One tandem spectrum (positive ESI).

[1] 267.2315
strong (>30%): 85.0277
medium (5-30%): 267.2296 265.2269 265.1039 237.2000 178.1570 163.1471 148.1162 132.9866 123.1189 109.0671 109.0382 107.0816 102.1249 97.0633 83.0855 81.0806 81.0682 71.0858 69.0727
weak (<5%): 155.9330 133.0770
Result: Tentative composition C17H31O2+. Confidence 0.87. Elutes at 12.7 min.
Fragment ions: 71.0858 = C5H11+; 83.0855 = C6H11+; 85.0277 = C4H5O2+
Possible structures for C17H30O2 [M+H]+ (probability): Hydroprene, CCOC(=O)C=C(C)C=CCC(C)CCCC(C)C: 0.46; ethyl 3,7,9,10-tetramethylundeca-2,4-dienoate, CCOC(=O)C=C(C)C=CCC(C)CC(C)C(C)C: 0.08; methyl 3,7,10,11-tetramethyldodeca-2,4-dienoate, COC(=O)C=C(C)C=CCC(C)CCC(C)C(C)C: 0.03; not listed: 0.43

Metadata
Source: Dictyotales
MS platform: UHPLC-ESI-MS qTof
Preparation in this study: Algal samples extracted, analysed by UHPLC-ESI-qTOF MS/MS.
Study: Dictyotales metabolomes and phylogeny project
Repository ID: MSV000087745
